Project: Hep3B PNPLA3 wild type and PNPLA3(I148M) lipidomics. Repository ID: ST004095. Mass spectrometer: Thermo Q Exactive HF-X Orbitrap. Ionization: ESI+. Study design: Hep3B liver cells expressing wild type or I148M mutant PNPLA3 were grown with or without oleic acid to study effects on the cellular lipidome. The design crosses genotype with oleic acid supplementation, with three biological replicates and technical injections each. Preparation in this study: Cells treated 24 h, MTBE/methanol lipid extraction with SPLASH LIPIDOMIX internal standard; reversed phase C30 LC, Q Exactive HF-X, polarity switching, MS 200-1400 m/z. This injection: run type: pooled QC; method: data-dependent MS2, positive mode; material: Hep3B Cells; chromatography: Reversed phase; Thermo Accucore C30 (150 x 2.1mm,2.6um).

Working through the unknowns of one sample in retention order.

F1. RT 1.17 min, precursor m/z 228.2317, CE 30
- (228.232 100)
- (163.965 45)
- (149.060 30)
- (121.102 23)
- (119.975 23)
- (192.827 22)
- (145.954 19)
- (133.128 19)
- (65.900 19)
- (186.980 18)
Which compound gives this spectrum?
Best ion formula, uncertain: C14H30NO+. This spectrum alone may not be enough to confirm it. Some main peaks are unassigned, so the spectrum may be mixed. The spectrum may be mixed.

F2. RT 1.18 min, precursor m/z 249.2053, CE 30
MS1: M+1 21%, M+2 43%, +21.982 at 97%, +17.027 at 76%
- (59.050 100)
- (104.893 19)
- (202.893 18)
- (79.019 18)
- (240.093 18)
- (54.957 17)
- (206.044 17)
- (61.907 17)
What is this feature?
Tentative formulas, best first: C13H29O4+ (score 0.15, explains 25%).

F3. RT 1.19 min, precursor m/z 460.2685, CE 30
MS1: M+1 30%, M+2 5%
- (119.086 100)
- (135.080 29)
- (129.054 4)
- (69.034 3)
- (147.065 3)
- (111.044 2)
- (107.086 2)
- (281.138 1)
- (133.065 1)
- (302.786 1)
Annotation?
Tentative formulas, best first: C26H38NO6+ (score 0.88, explains 78%). If C26H38NO6+: peaks explained: 135.080 C9H11O+, 129.054 C6H9O3+, 119.086 C9H11+. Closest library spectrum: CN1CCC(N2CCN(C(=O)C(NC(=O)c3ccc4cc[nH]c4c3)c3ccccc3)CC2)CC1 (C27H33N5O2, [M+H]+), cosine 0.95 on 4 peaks; too weak to name it.

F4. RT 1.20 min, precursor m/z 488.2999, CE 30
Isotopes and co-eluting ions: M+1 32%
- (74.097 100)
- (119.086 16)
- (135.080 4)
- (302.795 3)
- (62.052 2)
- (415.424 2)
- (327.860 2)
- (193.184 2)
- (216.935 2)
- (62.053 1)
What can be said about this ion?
Tentative formulas, best first: C28H42NO6+ (score 0.79, explains 50%). If C28H42NO6+: fragments: 135.080 C9H11O+, 119.086 C9H11+.

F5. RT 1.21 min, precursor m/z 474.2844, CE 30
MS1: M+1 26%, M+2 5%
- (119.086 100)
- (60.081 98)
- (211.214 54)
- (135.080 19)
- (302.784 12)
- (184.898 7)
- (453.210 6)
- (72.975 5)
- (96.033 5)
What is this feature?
No annotation.

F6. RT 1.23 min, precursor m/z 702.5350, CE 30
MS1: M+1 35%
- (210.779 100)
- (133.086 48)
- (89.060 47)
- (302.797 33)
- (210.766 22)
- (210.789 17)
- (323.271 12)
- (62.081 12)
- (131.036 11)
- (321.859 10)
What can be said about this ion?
No confident match or formula.

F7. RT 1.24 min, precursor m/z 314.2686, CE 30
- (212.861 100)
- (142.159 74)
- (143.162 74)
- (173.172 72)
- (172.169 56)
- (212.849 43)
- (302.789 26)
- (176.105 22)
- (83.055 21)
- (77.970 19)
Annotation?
Best ion formula, uncertain: C18H36NO3+. Some main peaks are unassigned, so the spectrum may be mixed. The spectrum may be mixed.

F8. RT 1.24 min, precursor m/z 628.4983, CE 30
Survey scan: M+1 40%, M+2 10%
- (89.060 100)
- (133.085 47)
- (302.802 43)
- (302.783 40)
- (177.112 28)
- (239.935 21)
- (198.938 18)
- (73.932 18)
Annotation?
Best ion formula, uncertain: C32H70NO10+. Estimated probability 0.69.
Peaks:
  89.060 C4H9O2+
  133.085 C6H13O3+
  177.112 C8H17O4+
Ranked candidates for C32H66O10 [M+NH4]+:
  CCCCCCCCCCCCCCOCCOCCOCCOCCOCCOCCOCCOCCOCCO, p=0.39
  CCCCCCCOCCOCCOCCOCCOCCOCCOCCOCCOCCOCCCCCCC, p=0.03
  none of these, p=0.58
